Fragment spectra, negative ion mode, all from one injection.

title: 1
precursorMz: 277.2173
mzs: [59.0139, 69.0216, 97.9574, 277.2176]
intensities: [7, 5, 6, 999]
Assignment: Ion formula C18H29O2-; adduct and structure open. Collision energy 27.5.

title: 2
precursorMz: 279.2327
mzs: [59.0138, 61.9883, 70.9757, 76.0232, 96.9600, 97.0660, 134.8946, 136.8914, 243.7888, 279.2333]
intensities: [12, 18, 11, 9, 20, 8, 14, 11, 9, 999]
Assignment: Ion formula probably C18H31O2-. Collision energy 27.5.

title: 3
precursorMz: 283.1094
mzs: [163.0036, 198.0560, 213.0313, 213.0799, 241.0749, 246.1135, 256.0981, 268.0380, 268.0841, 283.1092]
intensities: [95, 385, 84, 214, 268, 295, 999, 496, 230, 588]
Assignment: Ion formula probably C16H15N2O3-. Collision energy 27.5.
Assigned peaks: m/z 198.0560 C12H8NO2- | m/z 213.0799 C13H11NO2-• | m/z 241.0749 C14H11NO3-• | m/z 256.0981 C15H14NO3- | m/z 283.1092 precursor

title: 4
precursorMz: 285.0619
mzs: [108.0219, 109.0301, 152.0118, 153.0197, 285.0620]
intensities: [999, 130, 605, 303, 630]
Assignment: [M-H]- of C12H14O8; a weak lead is O=C(O)c1cc(OC2OCC(O)C(O)C2O)ccc1O or something close to it. Collision energy 27.5.
Assigned peaks: m/z 108.0219 C6H4O2-• | m/z 109.0301 C6H5O2- | m/z 152.0118 C7H4O4-• | m/z 153.0197 C7H5O4- | m/z 285.0620 precursor
Structure candidates for C12H14O8 [M-H]-, most likely first: O=C(O)c1cc(OC2OCC(O)C(O)C2O)ccc1O: 0.41 | 2,3-dihydroxybenzoic acid, O=C(O)c1cccc(OC2OCC(O)C(O)C2O)c1O: 0.04 | not listed: 0.55

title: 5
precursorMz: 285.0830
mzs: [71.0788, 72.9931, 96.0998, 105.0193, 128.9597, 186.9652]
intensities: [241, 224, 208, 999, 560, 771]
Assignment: Ion formula probably C9H17O10-. Some main peaks are unassigned, so the spectrum may be mixed. Collision energy 27.5.

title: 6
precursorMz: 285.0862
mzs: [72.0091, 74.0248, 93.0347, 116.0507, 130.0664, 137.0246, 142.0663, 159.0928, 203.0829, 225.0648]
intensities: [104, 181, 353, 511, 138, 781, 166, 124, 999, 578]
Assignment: Neutral losses: C2H4O2 to 225.0648. Low-mass fragments fit 159.0928 C10H11N2-, 142.0663 C10H8N-, 130.0664 C9H8N-, 116.0507 C8H6N-, 93.0347 C6H5O-, 74.0248 C2H4NO2-, 72.0091 C2H2NO2-. Often a marker: 93.0347 (phenolate), 74.0248 (glycinate); isomers are possible. Collision energy 27.5.

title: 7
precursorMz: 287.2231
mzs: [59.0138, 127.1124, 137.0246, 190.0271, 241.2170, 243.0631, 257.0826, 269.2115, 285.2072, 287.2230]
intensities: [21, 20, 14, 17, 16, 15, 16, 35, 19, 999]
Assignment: Ion formula C16H31O4-; adduct and structure open. Collision energy 27.5.

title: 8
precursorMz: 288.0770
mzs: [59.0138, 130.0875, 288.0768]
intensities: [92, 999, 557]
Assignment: Tentative formulas, best first: C8H20NO6P2- 0.77. If right, neutral C8H21NO6P2, [M-H]-. Under C8H20NO6P2-: assigned ions: 130.0875 C6H12NO2-, 59.0138 C2H3O2-. Collision energy 27.5.

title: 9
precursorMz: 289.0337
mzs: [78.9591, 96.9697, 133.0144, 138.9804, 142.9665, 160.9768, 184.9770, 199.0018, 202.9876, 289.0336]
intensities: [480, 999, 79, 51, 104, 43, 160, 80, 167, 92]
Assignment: Ion formula probably C7H14O10P-. Collision energy 27.5.
Assigned peaks: m/z 78.9591 O3P- | m/z 96.9697 H2O4P- | m/z 133.0144 C4H5O5- | m/z 138.9804 C2H4O5P- | m/z 199.0018 C4H8O7P- | m/z 289.0336 precursor
Structure candidates for C7H15O10P [M-H]-, most likely first: glycero-manno-heptose 7-phosphate, O=P(O)(O)OCC(O)C1OC(O)C(O)C(O)C1O: 0.10 | COC(C(O)C(=O)OP(=O)(O)O)C(O)C(O)CO: 0.04 | glycero-manno-heptose 1-phosphate, O=P(O)(O)OC1OC(C(O)CO)C(O)C(O)C1O: 0.03 | Sedoheptulose 7-phosphate, O=C(CO)C(O)C(O)C(O)C(O)COP(=O)(O)O: 0.03 | not listed: 0.80

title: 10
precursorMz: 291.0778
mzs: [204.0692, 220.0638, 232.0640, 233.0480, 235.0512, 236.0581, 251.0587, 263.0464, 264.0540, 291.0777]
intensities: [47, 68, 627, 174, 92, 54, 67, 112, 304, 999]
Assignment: C17H11N2O3-; most likely C17H12N2O3 as [M-H]-. No structure assigned. Collision energy 27.5.
Assigned peaks: m/z 220.0638 C14H8N2O-• | m/z 232.0640 C15H8N2O-• | m/z 251.0587 C15H9NO3-• | m/z 264.0540 C15H8N2O3-• | m/z 291.0777 precursor
Structure candidates for C17H12N2O3 [M-H]-, most likely first: Phaitanthrin e, COC(=O)c1c2ccccc2n2c(=O)c3ccccc3[nH]c12: 0.24 | COC(=O)c1ccc2[nH]c3[nH]c4ccccc4c3c(=O)c2c1: 0.12 | not listed: 0.64

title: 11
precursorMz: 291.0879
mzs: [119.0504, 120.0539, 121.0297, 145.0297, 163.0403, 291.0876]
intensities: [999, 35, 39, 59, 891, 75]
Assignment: C15H15O6-; most likely C15H16O6 as [M-H]-. No structure assigned. Collision energy 27.5.
Assigned peaks: m/z 119.0504 C8H7O- | m/z 145.0297 C9H5O2- | m/z 163.0403 C9H7O3- | m/z 291.0876 precursor
Structure candidates for C15H16O6 [M-H]-, most likely first: O=C(C=Cc1ccc(O)cc1)OC1C(O)C=CC(O)C1O (in silico): 0.06 | O=C(C=Cc1ccc(O)cc1)OC1C=CC(O)C(O)C1O (in silico): 0.04 | not listed: 0.90

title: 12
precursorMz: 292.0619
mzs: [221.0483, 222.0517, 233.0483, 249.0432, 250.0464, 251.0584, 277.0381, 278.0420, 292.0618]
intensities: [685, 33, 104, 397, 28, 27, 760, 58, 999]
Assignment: [M-H]- of C17H11NO4; a weak lead is Aristolactam I, COc1cccc2c1cc1c3c(cc4c(c32)OCO4)C(O)=N1 or something close to it. Likely class: Coumarins and derivatives. Collision energy 27.5.
Structure candidates for C17H11NO4 [M-H]-, most likely first: Aristolactam I, COc1cccc2c1cc1c3c(cc4c(c32)OCO4)C(O)=N1: 0.48 | not listed: 0.52

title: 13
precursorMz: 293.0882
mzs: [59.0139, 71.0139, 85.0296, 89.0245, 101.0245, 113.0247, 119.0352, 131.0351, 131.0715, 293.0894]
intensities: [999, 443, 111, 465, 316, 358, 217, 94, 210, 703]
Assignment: C11H17O9-; most likely C11H18O9 as [M-H]-. No structure assigned. Collision energy 27.5.
Assigned peaks: m/z 59.0139 C2H3O2- | m/z 71.0139 C3H3O2- | m/z 85.0296 C4H5O2- | m/z 89.0245 C3H5O3- | m/z 101.0245 C4H5O3- | m/z 113.0247 C5H5O3- | m/z 119.0352 C4H7O4- | m/z 131.0351 C5H7O4- | m/z 131.0715 C6H11O3- | m/z 293.0894 precursor

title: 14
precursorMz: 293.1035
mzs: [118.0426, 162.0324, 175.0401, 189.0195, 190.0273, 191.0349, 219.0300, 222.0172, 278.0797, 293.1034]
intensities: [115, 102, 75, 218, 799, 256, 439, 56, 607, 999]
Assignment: [M-H]- of C15H18O6; a weak lead is COc1c(CC(O)C(C)(C)O)cc2ccc(=O)oc2c1O or something close to it. Likely class: Coumarins and derivatives. Collision energy 27.5.
Assigned peaks: m/z 118.0426 C8H6O-• | m/z 162.0324 C9H6O3-• | m/z 175.0401 C10H7O3- | m/z 190.0273 C10H6O4-• | m/z 191.0349 C10H7O4- | m/z 219.0300 C11H7O5- | m/z 278.0797 C14H14O6-• | m/z 293.1034 precursor
Structure candidates for C15H18O6 [M-H]-, most likely first: COc1c(CC(O)C(C)(C)O)cc2ccc(=O)oc2c1O: 0.16 | COc1cc2ccc(=O)oc2c(CC(O)C(C)(C)O)c1O: 0.03 | not listed: 0.81

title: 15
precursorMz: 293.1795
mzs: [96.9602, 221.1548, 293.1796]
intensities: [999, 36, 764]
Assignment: [M-H]- of C14H30O4S; a weak lead is Myristyl sulfate, CCCCCCCCCCCCCCOS(=O)(=O)O or something close to it. Likely class: Organic sulfuric acids and derivatives. Collision energy 27.5.
Assigned peaks: m/z 96.9602 HO4S- | m/z 293.1796 precursor
Structure candidates for C14H30O4S [M-H]-, most likely first: Myristyl sulfate, CCCCCCCCCCCCCCOS(=O)(=O)O: 0.51 | sodium-tetradecyl-sulfate, CCCCC(CC)CCC(CC(C)C)OS(=O)(=O)O: 0.11 | not listed: 0.38

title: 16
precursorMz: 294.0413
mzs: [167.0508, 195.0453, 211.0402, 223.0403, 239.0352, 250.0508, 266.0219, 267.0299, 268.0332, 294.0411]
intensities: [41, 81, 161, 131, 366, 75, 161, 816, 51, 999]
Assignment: Ion formula probably C16H8NO5-. Collision energy 27.5.
Assigned peaks: m/z 195.0453 C13H7O2- | m/z 211.0402 C13H7O3- | m/z 250.0508 C15H8NO3- | m/z 294.0411 precursor

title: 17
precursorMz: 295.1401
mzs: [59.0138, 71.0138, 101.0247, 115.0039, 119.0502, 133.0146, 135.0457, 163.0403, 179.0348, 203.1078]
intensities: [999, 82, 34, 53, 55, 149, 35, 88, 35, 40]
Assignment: C12H23O8-; most likely C10H20O6 as [M+CH3COO]-. No structure assigned. Collision energy 27.5.
Assigned peaks: m/z 59.0138 C2H3O2- | m/z 71.0138 C3H3O2- | m/z 115.0039 C4H3O4- | m/z 119.0502 C8H7O- | m/z 133.0146 C4H5O5- | m/z 163.0403 C9H7O3-

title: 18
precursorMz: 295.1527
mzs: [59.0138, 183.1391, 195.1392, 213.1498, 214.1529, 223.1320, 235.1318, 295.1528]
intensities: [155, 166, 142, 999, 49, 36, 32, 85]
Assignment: Low-mass fragments fit 59.0138 C2H3O2-. Tentative formulas, best first: C14H22F3O3- 0.18. Collision energy 27.5.

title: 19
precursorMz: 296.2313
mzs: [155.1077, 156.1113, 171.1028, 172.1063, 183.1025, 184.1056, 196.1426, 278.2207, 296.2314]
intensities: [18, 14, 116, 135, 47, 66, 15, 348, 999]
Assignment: Neutral losses: H2O to 278.2207. Collision energy 27.5.

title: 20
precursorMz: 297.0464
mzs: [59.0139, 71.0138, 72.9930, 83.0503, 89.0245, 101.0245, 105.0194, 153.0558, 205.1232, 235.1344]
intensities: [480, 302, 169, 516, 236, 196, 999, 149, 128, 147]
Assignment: Ion formula probably C9H13O11-. Collision energy 27.5.
Assigned peaks: m/z 59.0139 C2H3O2- | m/z 71.0138 C3H3O2- | m/z 72.9930 C2HO3- | m/z 83.0503 C5H7O- | m/z 89.0245 C3H5O3- | m/z 101.0245 C4H5O3- | m/z 105.0194 C3H5O4-

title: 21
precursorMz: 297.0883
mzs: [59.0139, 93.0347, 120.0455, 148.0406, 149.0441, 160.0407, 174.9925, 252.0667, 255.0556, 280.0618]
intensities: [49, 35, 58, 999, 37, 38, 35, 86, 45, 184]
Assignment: Ion formula probably C16H13N2O4-. Collision energy 27.5.
Assigned peaks: m/z 59.0139 C2H3O2- | m/z 120.0455 C7H6NO- | m/z 148.0406 C8H6NO2- | m/z 252.0667 C15H10NO3- | m/z 280.0618 C16H10NO4-

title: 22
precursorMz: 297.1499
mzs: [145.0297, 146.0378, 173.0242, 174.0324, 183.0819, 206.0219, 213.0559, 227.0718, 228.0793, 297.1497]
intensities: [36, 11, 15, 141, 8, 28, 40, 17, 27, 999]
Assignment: [M-H]- of C19H22O3; a weak lead is ostruthin, CC(C)=CCCC(C)=CCc1cc2ccc(=O)oc2cc1O or something close to it. Likely class: Prenol lipids. Collision energy 27.5.
Assigned peaks: m/z 145.0297 C9H5O2- | m/z 174.0324 C10H6O3-• | m/z 183.0819 C13H11O- | m/z 213.0559 C13H9O3- | m/z 227.0718 C14H11O3- | m/z 228.0793 C14H12O3-• | m/z 297.1497 precursor
Structure candidates for C19H22O3 [M-H]-, most likely first: 7-hydroxy-8-(7-methyl-3-methylideneoct-6-enyl)chromen-2-one, C=C(CCC=C(C)C)CCc1c(O)ccc2ccc(=O)oc12: 0.21 | ostruthin, CC(C)=CCCC(C)=CCc1cc2ccc(=O)oc2cc1O: 0.19 | not listed: 0.60

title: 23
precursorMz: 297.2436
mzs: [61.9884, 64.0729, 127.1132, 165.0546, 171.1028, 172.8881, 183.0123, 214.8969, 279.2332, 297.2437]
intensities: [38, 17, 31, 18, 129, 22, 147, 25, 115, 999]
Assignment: Neutral losses: H2O to 279.2332. Low-mass fragments fit 171.1028 C9H15O3-, 127.1132 C8H15O-. Collision energy 27.5.

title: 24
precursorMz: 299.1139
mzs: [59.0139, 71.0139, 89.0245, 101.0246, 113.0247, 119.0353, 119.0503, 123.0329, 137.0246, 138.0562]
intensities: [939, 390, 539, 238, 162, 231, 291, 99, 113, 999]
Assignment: Ion formula C14H19O7-; adduct and structure open. Likely class: Organooxygen compounds. Collision energy 27.5.
Assigned peaks: m/z 59.0139 C2H3O2- | m/z 71.0139 C3H3O2- | m/z 89.0245 C3H5O3- | m/z 101.0246 C4H5O3- | m/z 113.0247 C5H5O3- | m/z 119.0353 C4H7O4- | m/z 119.0503 C8H7O- | m/z 137.0246 C7H5O3-

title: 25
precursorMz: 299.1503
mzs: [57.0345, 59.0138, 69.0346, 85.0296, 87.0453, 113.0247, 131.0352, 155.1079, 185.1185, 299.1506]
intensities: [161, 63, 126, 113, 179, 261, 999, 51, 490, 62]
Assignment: Ion formula probably C15H23O6-. Collision energy 27.5.
Assigned peaks: m/z 57.0345 C3H5O- | m/z 59.0138 C2H3O2- | m/z 69.0346 C4H5O- | m/z 85.0296 C4H5O2- | m/z 87.0453 C4H7O2- | m/z 113.0247 C5H5O3- | m/z 131.0352 C5H7O4- | m/z 155.1079 C9H15O2- | m/z 185.1185 C10H17O3- | m/z 299.1506 precursor

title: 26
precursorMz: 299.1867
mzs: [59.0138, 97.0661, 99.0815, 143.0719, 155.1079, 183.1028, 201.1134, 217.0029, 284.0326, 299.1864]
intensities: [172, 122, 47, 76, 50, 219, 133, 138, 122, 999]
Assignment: Tentatively the lipid FA 16:2;O3 (C16H28O5, [M-H]-). Collision energy 27.5.
Assigned peaks: m/z 59.0138 C2H3O2- | m/z 97.0661 C6H9O- | m/z 99.0815 C6H11O- | m/z 143.0719 C7H11O3- | m/z 155.1079 C9H15O2- | m/z 183.1028 C10H15O3- | m/z 201.1134 C10H17O4- | m/z 299.1864 precursor

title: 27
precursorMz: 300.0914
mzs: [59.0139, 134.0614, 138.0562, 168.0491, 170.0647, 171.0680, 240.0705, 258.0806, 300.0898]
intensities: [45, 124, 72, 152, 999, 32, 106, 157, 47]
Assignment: Neutral losses: C2H2O to 258.0806, C2H4O2 to 240.0705, C5H8O4 to 168.0491. Tentative formulas, best first: C13H18NO5S- 0.85. If right, neutral C13H19NO5S, [M-H]-. Under C13H18NO5S-: peaks explained: 258.0806 C11H16NO4S-, 240.0705 C11H14NO3S-, 170.0647 C8H12NOS-, 168.0491 C8H10NOS-, 138.0562 C7H8NO2-, 134.0614 C8H8NO-, 59.0139 C2H3O2-. Collision energy 27.5.

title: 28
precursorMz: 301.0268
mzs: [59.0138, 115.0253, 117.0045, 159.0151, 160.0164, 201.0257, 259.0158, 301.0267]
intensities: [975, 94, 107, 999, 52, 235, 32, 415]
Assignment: Low-mass fragments fit 59.0138 C2H3O2-. Tentative formulas, best first: C7H14N2O7PS- 0.09. Collision energy 27.5.

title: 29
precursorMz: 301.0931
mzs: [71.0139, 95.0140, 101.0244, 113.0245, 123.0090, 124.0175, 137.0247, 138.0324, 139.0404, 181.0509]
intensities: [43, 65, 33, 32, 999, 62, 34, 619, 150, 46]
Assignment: [M-H]- of C13H18O8; a weak lead is Tachioside, COc1cc(OC2OC(CO)C(O)C(O)C2O)ccc1O or something close to it. Likely class: Organooxygen compounds. Collision energy 27.5.
Assigned peaks: m/z 71.0139 C3H3O2- | m/z 95.0140 C5H3O2- | m/z 138.0324 C7H6O3-• | m/z 139.0404 C7H7O3- | m/z 181.0509 C9H9O4-
Structure candidates for C13H18O8 [M-H]-, most likely first: Tachioside, COc1cc(OC2OC(CO)C(O)C(O)C2O)ccc1O: 0.18 | Methoxybenzenediol + O-Hex, COc1cc(O)ccc1OC1OC(CO)C(O)C(O)C1O: 0.05 | not listed: 0.77

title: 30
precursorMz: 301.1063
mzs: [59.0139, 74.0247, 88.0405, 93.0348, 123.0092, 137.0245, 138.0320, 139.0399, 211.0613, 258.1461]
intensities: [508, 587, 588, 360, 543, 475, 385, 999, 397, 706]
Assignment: Low-mass fragments fit 93.0348 C6H5O-, 88.0405 C3H6NO2-, 74.0247 C2H4NO2-, 59.0139 C2H3O2-. Often a marker: 93.0348 (phenolate), 74.0247 (glycinate); isomers are possible. Collision energy 27.5.

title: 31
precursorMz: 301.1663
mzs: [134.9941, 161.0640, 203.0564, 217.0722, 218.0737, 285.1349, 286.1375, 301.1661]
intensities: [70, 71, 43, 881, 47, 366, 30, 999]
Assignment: Tentative formulas, best first: C15H25O6- 0.57; C16H29OS2- 0.09. If right, neutral C15H26O6, [M-H]-. Under C15H25O6-: fragments: 285.1349 C14H21O6-, 217.0722 C9H13O6-, 203.0564 C8H11O6-, 134.9941 C3H3O6-. Collision energy 27.5.

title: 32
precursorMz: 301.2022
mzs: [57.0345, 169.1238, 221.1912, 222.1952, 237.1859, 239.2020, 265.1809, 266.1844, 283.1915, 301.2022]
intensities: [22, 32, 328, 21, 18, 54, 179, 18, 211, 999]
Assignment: [M-H]- of C16H30O5; a weak lead is xi-8-Hydroxyhexadecanedioic acid, O=C(O)CCCCCCCC(O)CCCCCCC(=O)O or something close to it. Likely class: Fatty Acyls. Collision energy 27.5.
Assigned peaks: m/z 57.0345 C3H5O- | m/z 169.1238 C10H17O2- | m/z 221.1912 C15H25O- | m/z 237.1859 C15H25O2- | m/z 239.2020 C15H27O2- | m/z 265.1809 C16H25O3- | m/z 283.1915 C16H27O4- | m/z 301.2022 precursor
Structure candidates for C16H30O5 [M-H]-, most likely first: xi-8-Hydroxyhexadecanedioic acid, O=C(O)CCCCCCCC(O)CCCCCCC(=O)O: 0.34 | xi-7-Hydroxyhexadecanedioic acid, O=C(O)CCCCCCCCC(O)CCCCCC(=O)O: 0.08 | 5-hydroxyhexadecanedioic acid, O=C(O)CCCCCCCCCCC(O)CCCC(=O)O: 0.05 | not listed: 0.53

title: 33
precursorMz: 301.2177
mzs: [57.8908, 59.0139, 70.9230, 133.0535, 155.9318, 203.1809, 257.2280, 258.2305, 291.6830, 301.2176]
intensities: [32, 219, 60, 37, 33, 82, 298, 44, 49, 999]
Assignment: Probably FA 20:5, C20H30O2, as [M-H]-. Collision energy 27.5.
Assigned peaks: m/z 59.0139 C2H3O2- | m/z 203.1809 C15H23- | m/z 257.2280 C19H29- | m/z 301.2176 precursor

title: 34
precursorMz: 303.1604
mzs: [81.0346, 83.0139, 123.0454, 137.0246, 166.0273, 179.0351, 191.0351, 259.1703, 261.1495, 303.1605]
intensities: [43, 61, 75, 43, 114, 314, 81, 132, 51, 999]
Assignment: [M-H]- of C18H24O4; a weak lead is CC(=O)c1c(O)cc(O)c(CC=C(C)CCC=C(C)C)c1O or something close to it. Likely class: Organooxygen compounds. Collision energy 27.5.
Assigned peaks: m/z 81.0346 C5H5O- | m/z 83.0139 C4H3O2- | m/z 123.0454 C7H7O2- | m/z 137.0246 C7H5O3- | m/z 166.0273 C8H6O4-• | m/z 179.0351 C9H7O4- | m/z 191.0351 C10H7O4- | m/z 259.1703 C17H23O2- | m/z 261.1495 C16H21O3- | m/z 303.1605 precursor
Structure candidates for C18H24O4 [M-H]-, most likely first: CC(=O)c1c(O)cc(O)c(CC=C(C)CCC=C(C)C)c1O: 0.39 | CC(=O)c1c(O)cc(O)c2c1OC(C)(CCC=C(C)C)CC2: 0.06 | not listed: 0.55

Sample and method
Organism listed for the study: Clematis chinensis
Instrument: Q Exactive
Title: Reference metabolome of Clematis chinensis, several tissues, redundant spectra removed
